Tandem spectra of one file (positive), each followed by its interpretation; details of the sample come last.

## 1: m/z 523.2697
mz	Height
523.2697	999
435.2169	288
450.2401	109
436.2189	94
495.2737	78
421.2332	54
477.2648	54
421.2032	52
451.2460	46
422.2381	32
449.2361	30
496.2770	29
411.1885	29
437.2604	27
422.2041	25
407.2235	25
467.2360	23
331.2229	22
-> Ion C32H35N4O3+, likely [M+H]+ of C32H34N4O3; structure open. Likely class: Tetrapyrroles and derivatives. Estimated probability 0.84. Retention 8.2 min.
Peak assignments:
  421.2332 C25H31N3O3+•
  435.2169 C28H27N4O+ loss of C4H8O2
  450.2401 C31H32NO2+ loss of CH3N3O
  477.2648 C31H33N4O+ loss of CH2O2
  495.2737 C31H35N4O2+ loss of CO
  523.2697 precursor

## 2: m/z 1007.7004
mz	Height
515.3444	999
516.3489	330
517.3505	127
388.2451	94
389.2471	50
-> Tentative composition C56H96N4NaO10+. This ion alone may not settle the call. Estimated probability 0.73. Retention 6.3 min.
Peak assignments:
  389.2471 C27H33O2+

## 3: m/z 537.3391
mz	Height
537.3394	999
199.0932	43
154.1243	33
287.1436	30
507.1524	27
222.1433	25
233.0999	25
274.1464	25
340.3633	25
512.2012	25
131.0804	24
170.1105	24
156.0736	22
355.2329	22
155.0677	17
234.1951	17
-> Likely CC(C)(C)CC(C)(C)c1ccc(OCCOCCOCCOCCOCCOCCOCCO)cc1 (C28H50O8, [M+Na]+). Retention 5.5 min.

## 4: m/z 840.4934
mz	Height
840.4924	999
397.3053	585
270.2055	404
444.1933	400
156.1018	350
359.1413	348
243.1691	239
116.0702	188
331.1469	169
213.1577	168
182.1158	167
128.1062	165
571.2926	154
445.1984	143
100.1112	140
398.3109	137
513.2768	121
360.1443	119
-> [M+H]+ of C45H69N5O8S; probably Apratoxin A, CCC(C)C1C(=O)N2CCCC2C(=O)OC(C(C)(C)C)CC(C)CC(O)C(C)C2=NC(C=C(C)C(=O)NC(Cc3ccc(OC)cc3)C(=O)N(C)C(C)C(=O)N1C)CS2 or a near isomer. Likely class: Peptidomimetics. Estimated probability 0.71. Retention 6.5 min.
Peak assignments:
  100.1112 C6H14N+
  116.0702 C5H10NO2+
  128.1062 C7H14NO+
  156.1018 C8H14NO2+
  182.1158 C8H14N4O+•
  243.1691 C12H23N2O3+
  270.2055 C15H28NO3+
  397.3053 C22H41N2O4+
  513.2768 C29H41N2O4S+
  571.2926 C30H43N4O5S+
  840.4924 precursor
Chance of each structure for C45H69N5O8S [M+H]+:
  71% Apratoxin A, CCC(C)C1C(=O)N2CCCC2C(=O)OC(C(C)(C)C)CC(C)CC(O)C(C)C2=NC(C=C(C)C(=O)NC(Cc3ccc(OC)cc3)C(=O)N(C)C(C)C(=O)N1C)CS2
  29% something else

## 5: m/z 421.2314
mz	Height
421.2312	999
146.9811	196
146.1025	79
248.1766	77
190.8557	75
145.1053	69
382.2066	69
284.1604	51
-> [M+Na]+ of C18H39O7P; best candidate, uncertain: Tri(butoxyethyl)phosphate, CCCCOCCOP(=O)(OCCOCCCC)OCCOCCCC. Retention 5.6 min.

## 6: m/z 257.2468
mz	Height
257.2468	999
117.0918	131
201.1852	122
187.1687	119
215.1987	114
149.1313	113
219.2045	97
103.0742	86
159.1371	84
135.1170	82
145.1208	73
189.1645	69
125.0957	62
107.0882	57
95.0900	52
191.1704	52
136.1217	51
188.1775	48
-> Ion C16H33O2+, likely [M+H]+ of C16H32O2; structure open. Retention 8.2 min.

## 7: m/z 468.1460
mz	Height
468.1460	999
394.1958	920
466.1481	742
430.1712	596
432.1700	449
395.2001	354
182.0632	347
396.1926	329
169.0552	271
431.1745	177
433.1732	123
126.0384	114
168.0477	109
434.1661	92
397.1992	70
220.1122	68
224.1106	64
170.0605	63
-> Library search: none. Formula: undetermined. Precursor loses HCl to 432.1700. Retention 8.1 min.

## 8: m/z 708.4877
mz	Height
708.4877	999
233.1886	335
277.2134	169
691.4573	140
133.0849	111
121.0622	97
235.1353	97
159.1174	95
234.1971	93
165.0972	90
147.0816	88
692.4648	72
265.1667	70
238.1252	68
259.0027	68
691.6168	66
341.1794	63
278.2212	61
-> The ion is C36H70NO12+. A better scan would help confirm this. Estimated probability 0.96. Retention 5.5 min.
Peak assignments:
  133.0849 C6H13O3+
  233.1886 C16H25O+
  234.1971 C16H26O+•
  235.1353 C17H17N+•
  265.1667 C15H23NO3+•
  341.1794 C14H29O9+
  691.4573 C36H67O12+ loss of NH3
  708.4877 precursor

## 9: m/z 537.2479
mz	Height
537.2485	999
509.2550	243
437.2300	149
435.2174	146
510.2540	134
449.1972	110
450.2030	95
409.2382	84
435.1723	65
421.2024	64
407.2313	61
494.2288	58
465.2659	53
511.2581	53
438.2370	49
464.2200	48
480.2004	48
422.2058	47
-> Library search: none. Candidate ion formulas, none certain: C30H38N2O5P+ (score 0.12, explains 78%); C32H33N4O4+ (score 0.09, explains 81%). Retention 7.3 min.

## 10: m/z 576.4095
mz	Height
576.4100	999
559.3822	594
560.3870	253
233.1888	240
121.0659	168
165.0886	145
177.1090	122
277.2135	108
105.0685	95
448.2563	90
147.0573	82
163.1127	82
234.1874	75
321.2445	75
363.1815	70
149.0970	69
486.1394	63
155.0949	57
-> Tentative composition C30H58NO9+. The call may need more than this one scan. Retention 5.5 min.

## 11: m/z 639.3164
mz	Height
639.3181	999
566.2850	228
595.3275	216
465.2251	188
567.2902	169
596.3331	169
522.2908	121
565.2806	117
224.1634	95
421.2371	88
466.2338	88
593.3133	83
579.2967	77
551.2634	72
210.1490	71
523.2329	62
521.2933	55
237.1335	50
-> Ion C37H43N4O6+, likely [M+H]+ of C37H42N4O6; structure open. Estimated probability 0.86. Retention 7.4 min.
Peak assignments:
  210.1490 C12H20NO2+
  224.1634 C13H22NO2+
  521.2933 C35H39NO3+•
  523.2329 C31H31N4O4+
  551.2634 C33H35N4O4+ loss of C4H8O2
  565.2806 C34H37N4O4+ loss of C3H6O2
  566.2850 C34H38N4O4+•
  579.2967 C35H39N4O4+ loss of C2H4O2
  593.3133 C36H41N4O4+ loss of CH2O2
  595.3275 C36H43N4O4+ loss of CO2
  639.3181 precursor
Chance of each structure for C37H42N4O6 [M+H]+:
  6% CCC1=C(C)C2=CC3=NC(=C(CC(=O)OC)C4=NC(=CC5=NC(=CC1=N2)C(C)=C5CC)C(C)=C4C(=O)OC)C(CCC(=O)OC)C3C
  4% CCOC(=O)CCC1C2=NC(=CC3=NC(=CC4=NC(=CC5=NC(=C2CC(=O)OC)C(C(=O)O)=C5C)C(CC)=C4C)C(CC)=C3C)C1C (in silico)
  90% something else

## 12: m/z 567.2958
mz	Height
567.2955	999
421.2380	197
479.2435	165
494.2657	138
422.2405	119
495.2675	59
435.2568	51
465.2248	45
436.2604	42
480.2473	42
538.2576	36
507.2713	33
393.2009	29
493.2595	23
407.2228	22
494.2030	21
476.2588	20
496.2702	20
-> Ion C34H39N4O4+, likely [M+H]+ of C34H38N4O4; structure open. Estimated probability 0.85. Retention 6.5 min.
Peak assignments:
  407.2228 C27H27N4+
  421.2380 C28H29N4+
  422.2405 C25H32N3O3+
  465.2248 C29H29N4O2+
  476.2588 C33H34NO2+ loss of CH5N3O2
  479.2435 C30H31N4O2+ loss of C4H8O2
  493.2595 C31H33N4O2+ loss of C3H6O2
  494.2657 C33H36NO3+ loss of CH3N3O
  507.2713 C32H35N4O2+ loss of C2H4O2
  538.2576 C32H34N4O4+•
  567.2955 precursor

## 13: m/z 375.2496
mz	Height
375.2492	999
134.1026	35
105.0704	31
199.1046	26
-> Tentative composition C21H36NaO4+. A better scan would help confirm this. Retention 6.2 min.

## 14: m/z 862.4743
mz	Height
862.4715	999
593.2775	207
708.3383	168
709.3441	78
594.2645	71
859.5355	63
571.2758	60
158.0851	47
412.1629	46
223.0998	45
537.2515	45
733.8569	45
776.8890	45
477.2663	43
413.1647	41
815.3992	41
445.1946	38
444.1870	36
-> [M+Na]+ of C45H69N5O8S; probably Apratoxin A, CCC(C)C1C(=O)N2CCCC2C(=O)OC(C(C)(C)C)CC(C)CC(O)C(C)C2=NC(C=C(C)C(=O)NC(Cc3ccc(OC)cc3)C(=O)N(C)C(C)C(=O)N1C)CS2 or a near isomer. Likely class: Peptidomimetics. Estimated probability 0.70. Retention 6.5 min.
Chance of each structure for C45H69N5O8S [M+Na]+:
  70% Apratoxin A, CCC(C)C1C(=O)N2CCCC2C(=O)OC(C(C)(C)C)CC(C)CC(O)C(C)C2=NC(C=C(C)C(=O)NC(Cc3ccc(OC)cc3)C(=O)N(C)C(C)C(=O)N1C)CS2
  30% something else

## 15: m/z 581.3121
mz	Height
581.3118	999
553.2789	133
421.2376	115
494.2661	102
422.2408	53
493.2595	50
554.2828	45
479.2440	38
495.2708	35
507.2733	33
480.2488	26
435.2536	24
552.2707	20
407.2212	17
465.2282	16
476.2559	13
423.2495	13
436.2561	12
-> Ion C35H41N4O4+, likely [M+H]+ of C35H40N4O4; structure open. Estimated probability 0.82. Retention 7.0 min.
Peak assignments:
  435.2536 C29H31N4+
  465.2282 C29H29N4O2+
  476.2559 C33H34NO2+
  480.2488 C30H32N4O2+•
  493.2595 C31H33N4O2+ loss of C4H8O2
  494.2661 C33H36NO3+ loss of C2H5N3O
  507.2733 C32H35N4O2+ loss of C3H6O2
  552.2707 C33H36N4O4+•
  553.2789 C33H37N4O4+ loss of C2H4
  581.3118 precursor

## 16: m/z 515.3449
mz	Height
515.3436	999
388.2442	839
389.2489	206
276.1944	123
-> Ion C28H48N2NaO5+, likely [M+Na]+ of C28H48N2O5; structure open. Likely class: Carboxylic acids and derivatives. Estimated probability 0.73. Retention 6.2 min.
Peak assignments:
  276.1944 C17H26NO2+
  388.2442 C21H35NNaO4+
  515.3436 precursor
Chance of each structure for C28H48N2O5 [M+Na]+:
  48% Kanamienamide, CCC(=CC(=O)N(C)C=CCCCC1CCC(C)CC(C)C(=O)N(C)C(CC(C)C)C(=O)O1)OC
  52% something else

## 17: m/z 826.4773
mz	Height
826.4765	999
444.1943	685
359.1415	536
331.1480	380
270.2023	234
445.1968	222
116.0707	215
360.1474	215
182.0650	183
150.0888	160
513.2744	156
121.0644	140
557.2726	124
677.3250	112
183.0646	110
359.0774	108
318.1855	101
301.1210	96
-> Ion C44H68N5O8S+, likely [M+H]+ of C44H67N5O8S; structure open. Likely class: Peptidomimetics. Estimated probability 0.82. Retention 6.5 min.
Peak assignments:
  116.0707 C5H10NO2+
  121.0644 C8H9O+
  182.0650 C5H12NO6+
  183.0646 C9H11O4+
  318.1855 C22H24NO+
  826.4765 precursor
Chance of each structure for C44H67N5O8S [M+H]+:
  20% apratoxin B, CCC(C)C1NC(=O)C(C)N(C)C(=O)C(Cc2ccc(OC)cc2)NC(=O)C(C)=CC2CSC(=N2)C(C)C(O)CC(C)CC(C(C)(C)C)OC(=O)C2CCCN2C1=O
  19% COc1ccc(CC2NC(=O)C(C)=CC3CSC(=N3)C(C)C(O)CC(C)CC(C(C)(C)C)OC(=O)C3CCCN3C(=O)C(C(C)C)N(C)C(=O)C(C)N(C)C2=O)cc1
  18% Apratoxin C, CCC(C)C1C(=O)N2CCCC2C(=O)OC(C(C)C)CC(C)CC(O)C(C)C2=NC(C=C(C)C(=O)NC(Cc3ccc(OC)cc3)C(=O)N(C)C(C)C(=O)N1C)CS2
  43% something else

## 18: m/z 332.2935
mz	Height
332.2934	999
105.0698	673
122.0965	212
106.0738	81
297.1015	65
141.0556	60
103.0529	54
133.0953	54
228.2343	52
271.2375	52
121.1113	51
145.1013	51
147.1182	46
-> [M+H]+ of C22H37NO; probably phenylethylamide 331, CCCCCCCCCCCCCC(=O)NCCc1ccccc1 or a near isomer. A better scan would help confirm this. Estimated probability 0.72. Retention 8.1 min.
Peak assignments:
  105.0698 C8H9+
  122.0965 C8H12N+
  145.1013 C11H13+
  332.2934 precursor
Chance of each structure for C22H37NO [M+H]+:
  42% phenylethylamide 331, CCCCCCCCCCCCCC(=O)NCCc1ccccc1
  58% something else

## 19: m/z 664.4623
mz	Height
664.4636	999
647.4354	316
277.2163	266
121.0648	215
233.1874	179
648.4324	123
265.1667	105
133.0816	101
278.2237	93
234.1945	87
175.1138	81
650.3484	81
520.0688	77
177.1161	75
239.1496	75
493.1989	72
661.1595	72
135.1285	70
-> The ion is C34H66NO11+. A better scan would help confirm this. Estimated probability 0.96. Retention 5.5 min.
Peak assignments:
  121.0648 C8H9O+
  239.1496 C13H21NO3+•
  265.1667 C15H23NO3+•
  277.2163 C18H29O2+
  278.2237 C18H30O2+•
  647.4354 C34H63O11+ loss of NH3
  648.4324 C33H62NO11+ loss of CH4
  664.4636 precursor

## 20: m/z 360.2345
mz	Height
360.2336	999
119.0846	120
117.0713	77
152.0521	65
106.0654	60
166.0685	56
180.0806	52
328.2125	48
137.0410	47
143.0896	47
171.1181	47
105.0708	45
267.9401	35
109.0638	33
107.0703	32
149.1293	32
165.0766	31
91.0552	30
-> Tentative composition C22H34NOS+. Retention 5.0 min.

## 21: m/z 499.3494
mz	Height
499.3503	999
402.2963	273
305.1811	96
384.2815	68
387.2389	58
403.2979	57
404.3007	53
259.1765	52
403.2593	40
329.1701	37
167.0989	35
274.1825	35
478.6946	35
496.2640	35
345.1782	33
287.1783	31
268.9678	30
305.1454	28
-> Tentative composition C28H48N2NaO4+. Estimated probability 0.64. Retention 6.2 min.
Peak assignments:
  259.1765 C14H24N2NaO+
  305.1454 C14H22N2NaO4+
  305.1811 C15H26N2NaO3+
  329.1701 C18H26NaO4+
  345.1782 C17H26N2NaO4+
  402.2963 C23H41NNaO3+ loss of C5H7NO
  499.3503 precursor

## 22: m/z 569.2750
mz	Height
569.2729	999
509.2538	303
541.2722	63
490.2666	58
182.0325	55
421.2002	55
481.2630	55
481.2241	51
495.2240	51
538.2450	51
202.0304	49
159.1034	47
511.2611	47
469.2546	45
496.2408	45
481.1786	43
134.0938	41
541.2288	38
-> Tentative composition C33H37N4O5+. A better scan would help confirm this. Estimated probability 0.73. Retention 4.1 min.
Peak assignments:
  159.1034 C11H13N+•
  182.0325 C7H6N2O4+•
  495.2240 C31H31N2O4+ loss of C2H6N2O
  509.2538 C31H33N4O3+ loss of C2H4O2
  569.2729 precursor
Chance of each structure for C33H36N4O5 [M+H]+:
  18% C=CC1C2=Cc3[nH]c(c(CCC(=O)O)c3C)C=c3[nH]c(c(C)c3CCC(=O)O)=Cc3[nH]c(c(=CO)c3C)=CC(=C1C)N2
  14% C=Cc1c2[nH]c(c1C)C=C1NC(Cc3[nH]c(c(CCC(=O)O)c3C)C=c3[nH]c(c(C)c3CCC(=O)O)=C2)C(C)=C1C=O
  4% C=CC1=C(C)C2NC1=Cc1[nH]c(c(CCC(=O)O)c1C)C=c1[nH]c(c(C)c1CCC(=O)O)=Cc1[nH]c(c(C=C)c1C)O2
  64% something else

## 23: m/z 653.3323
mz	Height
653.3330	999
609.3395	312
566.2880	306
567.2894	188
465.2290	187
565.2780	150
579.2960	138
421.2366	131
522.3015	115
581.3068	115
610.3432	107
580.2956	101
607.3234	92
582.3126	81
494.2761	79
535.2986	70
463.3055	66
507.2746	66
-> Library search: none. Formula: undetermined. Precursor loses CO2 to 609.3395, C6H10O4 to 507.2746. Retention 7.7 min.

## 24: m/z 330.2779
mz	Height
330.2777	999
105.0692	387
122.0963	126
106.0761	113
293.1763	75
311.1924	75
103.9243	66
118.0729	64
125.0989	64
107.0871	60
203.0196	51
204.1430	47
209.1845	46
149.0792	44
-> The ion is C22H36NO+. Retention 7.4 min.

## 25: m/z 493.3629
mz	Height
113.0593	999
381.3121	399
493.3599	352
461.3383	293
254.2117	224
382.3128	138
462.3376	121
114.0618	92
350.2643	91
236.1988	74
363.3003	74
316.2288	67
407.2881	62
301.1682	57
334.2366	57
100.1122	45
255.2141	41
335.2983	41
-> Tentative composition C28H49N2O5+. Estimated probability 0.84. Retention 6.3 min.
Peak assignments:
  100.1122 C6H14N+
  113.0593 C6H9O2+
  254.2117 C15H28NO2+
  334.2366 C20H32NO3+
  363.3003 C22H39N2O2+
  381.3121 C27H41O+
  407.2881 C23H39N2O4+ loss of C5H10O
  461.3383 C27H45N2O4+ loss of CH4O
  493.3599 precursor
Chance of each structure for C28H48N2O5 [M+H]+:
  20% Kanamienamide, CCC(=CC(=O)N(C)C=CCCCC1CCC(C)CC(C)C(=O)N(C)C(CC(C)C)C(=O)O1)OC
  80% something else

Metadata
Sample origin: Alcyonacea (coral)
Instrument: maXis 4G
Preparation in this study: Extracts analysed on a maXis 4G Q-TOF mass spectrometer.
Material: coral extract
Method: maXis 4G, LC-MS/MS
Project: SIO coral
Keywords: coral
